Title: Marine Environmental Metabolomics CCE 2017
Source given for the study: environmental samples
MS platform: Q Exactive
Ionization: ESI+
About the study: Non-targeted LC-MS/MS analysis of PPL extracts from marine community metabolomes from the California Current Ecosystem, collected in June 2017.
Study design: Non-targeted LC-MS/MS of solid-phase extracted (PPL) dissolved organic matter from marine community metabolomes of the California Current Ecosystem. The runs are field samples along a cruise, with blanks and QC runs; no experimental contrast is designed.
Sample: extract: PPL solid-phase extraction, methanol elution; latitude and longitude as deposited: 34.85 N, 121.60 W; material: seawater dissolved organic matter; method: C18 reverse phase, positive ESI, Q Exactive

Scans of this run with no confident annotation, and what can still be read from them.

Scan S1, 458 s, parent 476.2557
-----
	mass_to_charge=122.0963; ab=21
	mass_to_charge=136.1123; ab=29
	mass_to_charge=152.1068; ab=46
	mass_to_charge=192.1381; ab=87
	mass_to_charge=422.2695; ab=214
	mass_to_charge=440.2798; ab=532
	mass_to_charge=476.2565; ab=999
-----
Small ions: 152.1068 C9H14NO+, 136.1123 C9H14N+.

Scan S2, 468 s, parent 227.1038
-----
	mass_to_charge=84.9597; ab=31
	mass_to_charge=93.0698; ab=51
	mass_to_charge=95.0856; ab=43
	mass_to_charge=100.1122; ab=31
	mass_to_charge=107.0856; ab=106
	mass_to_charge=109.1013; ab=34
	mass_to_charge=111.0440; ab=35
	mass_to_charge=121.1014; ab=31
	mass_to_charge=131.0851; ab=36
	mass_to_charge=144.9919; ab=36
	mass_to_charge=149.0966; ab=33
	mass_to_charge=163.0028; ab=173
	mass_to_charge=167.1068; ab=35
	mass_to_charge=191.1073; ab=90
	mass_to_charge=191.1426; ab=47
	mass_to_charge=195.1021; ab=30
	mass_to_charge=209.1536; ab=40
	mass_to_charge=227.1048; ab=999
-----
Small ions: 149.0966 C10H13O+, 131.0851 C10H11+, 121.1014 C9H13+, 111.0440 C6H7O2+, 109.1013 C8H13+, 107.0856 C8H11+, 100.1122 C6H14N+, 95.0856 C7H11+, 93.0698 C7H9+.

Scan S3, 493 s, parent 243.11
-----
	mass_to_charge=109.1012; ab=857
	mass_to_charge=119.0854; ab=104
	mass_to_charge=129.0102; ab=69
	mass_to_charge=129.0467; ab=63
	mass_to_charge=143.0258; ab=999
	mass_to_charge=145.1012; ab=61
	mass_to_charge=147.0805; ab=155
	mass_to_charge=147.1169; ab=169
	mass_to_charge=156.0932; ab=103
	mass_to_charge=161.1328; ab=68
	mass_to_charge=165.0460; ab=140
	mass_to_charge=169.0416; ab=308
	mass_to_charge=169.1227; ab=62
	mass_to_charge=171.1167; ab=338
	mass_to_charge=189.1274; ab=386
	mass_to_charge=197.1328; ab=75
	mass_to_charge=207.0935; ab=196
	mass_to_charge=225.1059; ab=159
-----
Small ions: 169.1227 C10H17O2+, 147.1169 C11H15+, 119.0854 C9H11+, 109.1012 C8H13+.

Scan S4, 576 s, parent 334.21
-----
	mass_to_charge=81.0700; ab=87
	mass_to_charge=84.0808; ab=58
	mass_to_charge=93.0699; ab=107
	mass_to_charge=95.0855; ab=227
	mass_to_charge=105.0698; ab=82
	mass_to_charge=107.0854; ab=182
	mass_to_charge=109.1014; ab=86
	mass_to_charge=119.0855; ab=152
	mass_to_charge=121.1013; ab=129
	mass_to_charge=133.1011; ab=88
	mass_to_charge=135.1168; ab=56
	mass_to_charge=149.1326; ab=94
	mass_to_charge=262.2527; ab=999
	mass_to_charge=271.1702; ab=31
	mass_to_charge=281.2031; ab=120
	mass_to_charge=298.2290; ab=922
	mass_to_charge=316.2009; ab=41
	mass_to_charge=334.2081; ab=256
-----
Small ions: 149.1326 C11H17+, 135.1168 C10H15+, 133.1011 C10H13+, 121.1013 C9H13+, 119.0855 C9H11+, 109.1014 C8H13+, 107.0854 C8H11+, 105.0698 C8H9+, 95.0855 C7H11+, 93.0699 C7H9+, 84.0808 C5H10N+, 81.0700 C6H9+.

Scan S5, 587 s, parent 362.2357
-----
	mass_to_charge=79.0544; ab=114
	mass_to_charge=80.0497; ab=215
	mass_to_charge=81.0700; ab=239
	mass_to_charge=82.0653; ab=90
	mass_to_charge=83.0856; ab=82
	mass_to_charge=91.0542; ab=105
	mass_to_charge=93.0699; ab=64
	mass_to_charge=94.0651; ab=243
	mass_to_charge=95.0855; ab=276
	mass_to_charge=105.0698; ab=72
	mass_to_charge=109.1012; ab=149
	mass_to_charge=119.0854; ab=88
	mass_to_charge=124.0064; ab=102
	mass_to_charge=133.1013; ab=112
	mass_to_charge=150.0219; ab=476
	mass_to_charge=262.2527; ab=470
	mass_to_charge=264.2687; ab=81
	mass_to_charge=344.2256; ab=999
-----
Small ions: 133.1013 C10H13+, 119.0854 C9H11+, 109.1012 C8H13+, 105.0698 C8H9+, 95.0855 C7H11+, 94.0651 C6H8N+, 93.0699 C7H9+, 91.0542 C7H7+, 83.0856 C6H11+, 82.0653 C5H8N+, 81.0700 C6H9+, 80.0497 C5H6N+, 79.0544 C6H7+.

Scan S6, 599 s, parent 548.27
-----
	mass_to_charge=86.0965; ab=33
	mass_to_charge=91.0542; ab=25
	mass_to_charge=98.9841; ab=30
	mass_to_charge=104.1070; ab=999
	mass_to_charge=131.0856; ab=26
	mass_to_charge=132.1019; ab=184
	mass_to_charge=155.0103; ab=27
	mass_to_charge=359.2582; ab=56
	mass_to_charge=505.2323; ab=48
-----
Small ions: 132.1019 C6H14NO2+, 104.1070 C5H14NO+.

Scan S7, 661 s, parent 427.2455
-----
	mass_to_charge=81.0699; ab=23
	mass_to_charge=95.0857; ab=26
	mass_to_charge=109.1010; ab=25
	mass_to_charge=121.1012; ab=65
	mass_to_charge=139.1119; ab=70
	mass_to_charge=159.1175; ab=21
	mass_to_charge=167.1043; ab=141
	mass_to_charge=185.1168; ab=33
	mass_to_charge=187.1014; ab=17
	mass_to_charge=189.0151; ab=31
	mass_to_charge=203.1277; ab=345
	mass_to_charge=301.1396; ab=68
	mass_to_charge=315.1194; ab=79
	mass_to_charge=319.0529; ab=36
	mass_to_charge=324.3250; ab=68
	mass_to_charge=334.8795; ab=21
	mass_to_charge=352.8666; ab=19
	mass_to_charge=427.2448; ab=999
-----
Small ions: 139.1119 C9H15O+, 121.1012 C9H13+, 109.1010 C8H13+, 95.0857 C7H11+, 81.0699 C6H9+.

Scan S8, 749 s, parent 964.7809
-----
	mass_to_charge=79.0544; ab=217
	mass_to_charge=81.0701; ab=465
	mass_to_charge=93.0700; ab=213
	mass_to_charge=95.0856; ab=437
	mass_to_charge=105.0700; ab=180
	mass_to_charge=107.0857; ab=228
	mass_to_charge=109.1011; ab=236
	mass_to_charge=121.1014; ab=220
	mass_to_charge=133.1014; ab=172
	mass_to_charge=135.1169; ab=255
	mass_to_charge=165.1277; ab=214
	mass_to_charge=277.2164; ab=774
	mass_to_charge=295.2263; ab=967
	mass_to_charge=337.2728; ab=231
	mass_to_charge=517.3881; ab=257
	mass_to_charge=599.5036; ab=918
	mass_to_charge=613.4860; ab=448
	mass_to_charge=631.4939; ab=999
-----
Small ions: 165.1277 C11H17O+, 135.1169 C10H15+, 133.1014 C10H13+, 121.1014 C9H13+, 109.1011 C8H13+, 107.0857 C8H11+, 105.0700 C8H9+, 95.0856 C7H11+, 93.0700 C7H9+, 81.0701 C6H9+, 79.0544 C6H7+.

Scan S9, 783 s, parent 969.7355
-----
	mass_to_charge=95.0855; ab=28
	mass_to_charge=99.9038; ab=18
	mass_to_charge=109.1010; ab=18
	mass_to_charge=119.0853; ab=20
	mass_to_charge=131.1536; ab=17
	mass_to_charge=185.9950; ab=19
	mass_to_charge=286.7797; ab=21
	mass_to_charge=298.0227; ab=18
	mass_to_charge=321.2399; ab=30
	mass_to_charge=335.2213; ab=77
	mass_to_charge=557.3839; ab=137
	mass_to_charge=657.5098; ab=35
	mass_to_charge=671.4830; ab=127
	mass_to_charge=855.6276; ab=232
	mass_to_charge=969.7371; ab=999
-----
Small ions: 119.0853 C9H11+, 109.1010 C8H13+, 95.0855 C7H11+.
